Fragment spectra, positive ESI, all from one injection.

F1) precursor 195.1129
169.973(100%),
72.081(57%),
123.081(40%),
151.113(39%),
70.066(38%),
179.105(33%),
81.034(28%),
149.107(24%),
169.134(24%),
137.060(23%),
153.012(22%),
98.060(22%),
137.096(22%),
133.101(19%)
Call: Ion formula probably C10H15N2O2+. Confidence 0.65. Eluted at 514 s.
Peaks:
  70.066 C4H8N+
  72.081 C4H10N+
  81.034 C5H5O+
  98.060 C5H8NO+ loss of C5H7NO
  123.081 C8H11O+ loss of C2H4N2O
  137.060 C8H9O2+ loss of C2H6N2
  137.096 C9H13O+ loss of CH2N2O
  149.107 C9H13N2+ loss of CH2O2

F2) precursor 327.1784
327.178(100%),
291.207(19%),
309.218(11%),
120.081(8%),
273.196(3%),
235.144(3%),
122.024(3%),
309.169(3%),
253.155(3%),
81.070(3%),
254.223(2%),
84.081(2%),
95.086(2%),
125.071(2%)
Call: Precursor loses H2O to 309.169. Low-mass fragments fit 125.071 C6H9N2O+, 120.081 C8H10N+, 95.086 C7H11+, 84.081 C5H10N+, 81.070 C6H9+. Possible markers: 120.081 (phenylalanine immonium). Eluted at 510 s.

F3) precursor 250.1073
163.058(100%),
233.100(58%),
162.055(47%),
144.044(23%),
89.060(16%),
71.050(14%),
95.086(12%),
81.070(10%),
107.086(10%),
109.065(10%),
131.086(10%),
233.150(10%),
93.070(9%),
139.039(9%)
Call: Ion formula probably C13H16NO4+. This spectrum alone may not be enough to confirm it. Some main peaks are unassigned, so the spectrum may be mixed. Eluted at 512 s.

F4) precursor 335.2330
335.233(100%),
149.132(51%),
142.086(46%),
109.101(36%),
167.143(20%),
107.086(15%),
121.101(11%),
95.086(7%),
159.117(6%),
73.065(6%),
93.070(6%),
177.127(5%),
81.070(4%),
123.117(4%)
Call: Ion C19H31N2O3+, likely [M+H]+ of C19H30N2O3; structure open. Confidence 0.79. Eluted at 512 s.
Peaks:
  73.065 C4H9O+
  81.070 C6H9+
  93.070 C7H9+
  95.086 C7H11+
  107.086 C8H11+
  109.101 C8H13+
  121.101 C9H13+
  123.117 C9H15+
  142.086 C7H12NO2+
  149.132 C11H17+
  159.117 C12H15+
  167.143 C11H19O+
  177.127 C12H17O+
  335.233 precursor

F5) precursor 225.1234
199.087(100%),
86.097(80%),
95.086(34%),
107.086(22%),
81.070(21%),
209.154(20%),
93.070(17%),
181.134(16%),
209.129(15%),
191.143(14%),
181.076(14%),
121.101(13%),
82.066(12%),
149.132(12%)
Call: Ion formula probably C11H17N2O3+. This ion alone may not settle the call. Confidence 0.85. Eluted at 506 s.
Peaks:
  81.070 C6H9+
  82.066 C5H8N+
  86.097 C5H12N+
  93.070 C7H9+
  95.086 C7H11+
  107.086 C8H11+
  121.101 C9H13+
  181.134 C10H17N2O+ loss of CO2

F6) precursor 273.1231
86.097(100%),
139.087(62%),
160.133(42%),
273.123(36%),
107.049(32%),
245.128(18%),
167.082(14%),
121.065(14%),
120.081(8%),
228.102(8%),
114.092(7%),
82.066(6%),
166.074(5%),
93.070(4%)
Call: Ion C15H17N2O3+, likely [M+H]+ of C15H16N2O3; structure open. This scan alone may not settle the call. Confidence 0.77. Eluted at 509 s.
Peaks:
  82.066 C5H8N+
  86.097 C5H12N+
  93.070 C7H9+
  107.049 C7H7O+
  114.092 C6H12NO+
  120.081 C8H10N+
  121.065 C8H9O+
  139.087 C7H11N2O+
  167.082 C8H11N2O2+
  228.102 C14H14NO2+ loss of CH3NO
  245.128 C14H17N2O2+ loss of CO
  273.123 precursor

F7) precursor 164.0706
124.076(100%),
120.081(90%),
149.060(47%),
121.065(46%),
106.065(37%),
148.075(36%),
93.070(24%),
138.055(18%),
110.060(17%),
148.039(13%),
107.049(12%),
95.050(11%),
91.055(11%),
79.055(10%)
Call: Ion formula probably C9H10NO2+. Confidence 0.88. Eluted at 508 s.
Peaks:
  79.055 C6H7+ loss of C3H3NO2
  91.055 C7H7+ loss of C2H3NO2
  93.070 C7H9+ loss of C2HNO2
  95.050 C6H7O+ loss of C3H3NO
  106.065 C7H8N+ loss of C2H2O2
  107.049 C7H7O+ loss of C2H3NO
  110.060 C6H8NO+ loss of C3H2O
  120.081 C8H10N+ loss of CO2
  121.065 C8H9O+ loss of HNCO
  138.055 C7H8NO2+ loss of C2H2
  148.039 C8H6NO2+ loss of CH4

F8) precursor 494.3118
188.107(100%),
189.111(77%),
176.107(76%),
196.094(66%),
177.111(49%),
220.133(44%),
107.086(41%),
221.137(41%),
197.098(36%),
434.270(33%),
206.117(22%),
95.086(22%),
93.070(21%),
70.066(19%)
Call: Ion C27H44NO7+, likely [M+H]+ of C27H43NO7; structure open. This scan alone may not settle the call. Confidence 0.82. Eluted at 510 s.
Peaks:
  70.066 C4H8N+
  93.070 C7H9+
  95.086 C7H11+
  107.086 C8H11+
  176.107 C11H14NO+
  188.107 C12H14NO+
  206.117 C12H16NO2+
  220.133 C13H18NO2+

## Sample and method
Organism listed for the study: Streptomyces
Mass spectrometer: Q Exactive
Study design: Streptomyces species, including clavulanic acid producers, were grown on solid media and extracted with methanol (M) or PBS. Extracts were compared by untargeted LC-MS/MS to link metabolites to biosynthetic gene clusters. Runs include overexpression and knockout strains versus wild type, several media, environmental samples, media controls and blanks.
Genotype: wild type
Medium: MYM
Extract: methanol
Title: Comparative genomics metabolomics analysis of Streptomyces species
